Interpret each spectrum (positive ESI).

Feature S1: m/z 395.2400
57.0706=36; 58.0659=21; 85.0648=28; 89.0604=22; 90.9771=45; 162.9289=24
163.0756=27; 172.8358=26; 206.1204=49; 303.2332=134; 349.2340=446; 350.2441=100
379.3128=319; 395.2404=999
Best ion formula, uncertain: C20H36NaO6+. Eluted at 347 s.
Peak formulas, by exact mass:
  57.0706 C4H9+
  85.0648 C5H9O+
  89.0604 C4H9O2+
  163.0756 C10H11O2+
  303.2332 C20H31O2+ (loss of H5NaO4)
  349.2340 C19H34NaO4+ (loss of CH2O2)
  395.2404 C20H36NaO6+ precursor

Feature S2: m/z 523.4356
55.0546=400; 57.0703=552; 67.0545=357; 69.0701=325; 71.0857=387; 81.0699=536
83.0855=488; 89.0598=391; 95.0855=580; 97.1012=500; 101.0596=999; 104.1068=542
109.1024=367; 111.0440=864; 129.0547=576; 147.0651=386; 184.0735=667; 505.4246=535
Neutral losses: H2O to 505.4246. By mass alone: 109.1024 C8H13+, 104.1068 C5H14NO+, 97.1012 C7H13+, 95.0855 C7H11+, 89.0598 C4H9O2+, 83.0855 C6H11+, 81.0699 C6H9+, 71.0857 C5H11+, 69.0701 C5H9+, 67.0545 C5H7+, 57.0703 C4H9+, 55.0546 C4H7+. Eluted at 345 s.

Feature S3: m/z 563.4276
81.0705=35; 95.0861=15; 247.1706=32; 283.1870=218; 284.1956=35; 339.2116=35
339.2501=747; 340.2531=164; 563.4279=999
Best ion formula, uncertain: C32H60NaO6+. Eluted at 347 s.
Peak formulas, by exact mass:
  81.0705 C6H9+
  247.1706 C16H23O2+
  283.1870 C14H28NaO4+
  339.2116 C17H32NaO5+
  563.4279 C32H60NaO6+ precursor

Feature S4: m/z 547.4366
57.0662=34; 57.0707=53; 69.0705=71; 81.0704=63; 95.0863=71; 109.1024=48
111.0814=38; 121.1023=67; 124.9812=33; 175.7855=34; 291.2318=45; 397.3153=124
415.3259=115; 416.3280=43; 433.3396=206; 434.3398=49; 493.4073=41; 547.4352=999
Best ion formula, uncertain: C34H59O5+. This scan alone may not settle the call. Eluted at 349 s.

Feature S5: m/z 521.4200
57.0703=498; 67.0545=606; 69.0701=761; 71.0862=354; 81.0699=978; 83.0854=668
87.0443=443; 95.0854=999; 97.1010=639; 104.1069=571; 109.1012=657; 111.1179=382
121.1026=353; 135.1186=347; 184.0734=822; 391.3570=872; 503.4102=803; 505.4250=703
Neutral losses: H2O to 503.4102. By mass alone: 111.1179 C8H15+, 109.1012 C8H13+, 104.1069 C5H14NO+, 97.1010 C7H13+, 95.0854 C7H11+, 87.0443 C4H7O2+, 83.0854 C6H11+, 81.0699 C6H9+, 71.0862 C5H11+, 69.0701 C5H9+, 67.0545 C5H7+, 57.0703 C4H9+. Eluted at 350 s.

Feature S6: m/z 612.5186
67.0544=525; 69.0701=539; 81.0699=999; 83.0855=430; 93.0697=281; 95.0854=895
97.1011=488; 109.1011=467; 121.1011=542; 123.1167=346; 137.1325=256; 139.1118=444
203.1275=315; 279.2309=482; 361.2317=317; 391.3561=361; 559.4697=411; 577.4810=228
Probably FA 36:3;O4, C36H66O6, as [M+NH4]+. Eluted at 348 s.
Peak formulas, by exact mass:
  67.0544 C5H7+
  69.0701 C5H9+
  81.0699 C6H9+
  83.0855 C6H11+
  93.0697 C7H9+
  95.0854 C7H11+
  97.1011 C7H13+
  109.1011 C8H13+
  121.1011 C9H13+
  123.1167 C9H15+
  137.1325 C10H17+
  139.1118 C9H15O+
  203.1275 C10H19O4+
  279.2309 C18H31O2+
  391.3561 C26H47O2+
  559.4697 C36H63O4+ (loss of 2 H2O + NH3)
  577.4810 C36H65O5+ (loss of H2O + NH3)

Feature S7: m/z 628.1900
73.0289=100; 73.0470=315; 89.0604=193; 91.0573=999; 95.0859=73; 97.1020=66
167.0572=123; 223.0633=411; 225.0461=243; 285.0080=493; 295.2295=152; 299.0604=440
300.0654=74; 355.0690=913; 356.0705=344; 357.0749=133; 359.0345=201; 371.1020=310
Reads as siloxane background ion. Eluted at 347 s.

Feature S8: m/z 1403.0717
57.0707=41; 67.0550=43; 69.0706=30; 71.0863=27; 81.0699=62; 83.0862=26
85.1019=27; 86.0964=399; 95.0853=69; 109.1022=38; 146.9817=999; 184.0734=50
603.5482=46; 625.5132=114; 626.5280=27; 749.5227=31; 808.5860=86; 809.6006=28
By mass alone: 95.0853 C7H11+, 86.0964 C5H12N+, 81.0699 C6H9+. Eluted at 349 s.

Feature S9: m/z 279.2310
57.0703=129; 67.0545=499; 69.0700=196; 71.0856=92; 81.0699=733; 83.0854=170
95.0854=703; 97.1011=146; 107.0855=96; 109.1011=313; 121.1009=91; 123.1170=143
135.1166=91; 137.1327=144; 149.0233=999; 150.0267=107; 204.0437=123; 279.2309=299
Composition C18H31O2+; not identified further. Class: Fatty Acyls. Eluted at 346 s.
Peak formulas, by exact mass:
  57.0703 C4H9+
  67.0545 C5H7+
  69.0700 C5H9+
  71.0856 C5H11+
  81.0699 C6H9+
  83.0854 C6H11+
  95.0854 C7H11+
  97.1011 C7H13+
  107.0855 C8H11+
  109.1011 C8H13+
  121.1009 C9H13+
  123.1170 C9H15+
  135.1166 C10H15+
  137.1327 C10H17+
  279.2309 C18H31O2+ precursor

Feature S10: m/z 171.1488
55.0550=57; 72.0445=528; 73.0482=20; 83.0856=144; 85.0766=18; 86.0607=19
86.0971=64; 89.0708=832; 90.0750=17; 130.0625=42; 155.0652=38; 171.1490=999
C9H19N2O+; most likely C9H18N2O as [M+H]+. No structure assigned. Eluted at 348 s.
Peak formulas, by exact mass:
  55.0550 C4H7+
  72.0445 C3H6NO+ (loss of C6H13N)
  83.0856 C6H11+ (loss of C3H8N2O)
  86.0971 C5H12N+ (loss of C4H7NO)
  89.0708 C3H9N2O+ (loss of C6H10)
  171.1490 C9H19N2O+ precursor
Ranked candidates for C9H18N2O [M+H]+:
  28% 3-Cyclohexyl-1,1-dimethylurea, CN(C)C(=O)NC1CCCCC1
  72% none of these

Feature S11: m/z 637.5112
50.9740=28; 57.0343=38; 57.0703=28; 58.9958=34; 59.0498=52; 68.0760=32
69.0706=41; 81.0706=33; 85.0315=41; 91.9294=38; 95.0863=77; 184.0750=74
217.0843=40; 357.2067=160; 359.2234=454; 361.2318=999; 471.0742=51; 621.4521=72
By mass alone: 95.0863 C7H11+, 59.0498 C3H7O+. Eluted at 348 s.

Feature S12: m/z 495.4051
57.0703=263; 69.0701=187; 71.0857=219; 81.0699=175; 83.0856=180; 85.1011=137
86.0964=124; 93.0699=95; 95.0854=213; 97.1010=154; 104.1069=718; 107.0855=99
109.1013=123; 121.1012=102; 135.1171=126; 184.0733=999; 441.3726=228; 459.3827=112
Neutral losses: 2 H2O to 459.3827, 3 H2O to 441.3726. By mass alone: 135.1171 C10H15+, 121.1012 C9H13+, 109.1013 C8H13+, 107.0855 C8H11+, 104.1069 C5H14NO+, 97.1010 C7H13+, 95.0854 C7H11+, 93.0699 C7H9+, 86.0964 C5H12N+, 85.1011 C6H13+, 83.0856 C6H11+, 81.0699 C6H9+, 71.0857 C5H11+, 69.0701 C5H9+, 57.0703 C4H9+. Eluted at 345 s.

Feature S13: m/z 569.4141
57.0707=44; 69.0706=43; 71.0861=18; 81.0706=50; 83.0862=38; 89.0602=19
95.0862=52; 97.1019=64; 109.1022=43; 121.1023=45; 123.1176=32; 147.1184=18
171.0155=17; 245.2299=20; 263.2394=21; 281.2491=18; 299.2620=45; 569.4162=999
Best ion formula, uncertain: C34H58NaO5+. Another ion of the same compound would help confirm this. Eluted at 349 s.
Peak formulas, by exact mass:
  57.0707 C4H9+
  69.0706 C5H9+
  71.0861 C5H11+
  81.0706 C6H9+
  83.0862 C6H11+
  95.0862 C7H11+
  97.1019 C7H13+
  109.1022 C8H13+
  121.1023 C9H13+
  123.1176 C9H15+
  281.2491 C18H33O2+
  569.4162 C34H58NaO5+ precursor

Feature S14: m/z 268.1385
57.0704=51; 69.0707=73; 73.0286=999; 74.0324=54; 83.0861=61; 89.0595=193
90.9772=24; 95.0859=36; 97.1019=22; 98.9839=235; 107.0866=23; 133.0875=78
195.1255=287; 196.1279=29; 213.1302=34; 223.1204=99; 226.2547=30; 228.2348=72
Best ion formula, uncertain: C10H22NO7+. Eluted at 346 s.
Peak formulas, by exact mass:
  57.0704 C4H9+
  69.0707 C5H9+
  73.0286 C3H5O2+
  83.0861 C6H11+
  89.0595 C4H9O2+
Ranked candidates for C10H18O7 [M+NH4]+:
  11% 2-[2-[2-(2-formyloxyethoxy)ethoxy]ethoxy]ethyl formate, O=COCCOCCOCCOCCOC=O
  89% none of these

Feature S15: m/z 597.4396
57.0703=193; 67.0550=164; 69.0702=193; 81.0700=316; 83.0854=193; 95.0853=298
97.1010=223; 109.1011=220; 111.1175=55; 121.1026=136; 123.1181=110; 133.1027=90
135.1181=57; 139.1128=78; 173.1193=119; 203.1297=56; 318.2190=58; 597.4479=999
By mass alone: 139.1128 C9H15O+, 135.1181 C10H15+, 123.1181 C9H15+, 111.1175 C8H15+, 109.1011 C8H13+, 97.1010 C7H13+, 95.0853 C7H11+, 83.0854 C6H11+, 81.0700 C6H9+, 69.0702 C5H9+, 67.0550 C5H7+, 57.0703 C4H9+. Eluted at 347 s.

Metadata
Organism or sample type: Homo sapiens
MS platform: Q Exactive
Preparation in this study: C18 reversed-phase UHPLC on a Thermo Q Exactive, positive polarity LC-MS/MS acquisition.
Method: C18 RP-UHPLC, positive mode, Q Exactive
Material: blood plasma
Project: ONR HumanStudy
Accession: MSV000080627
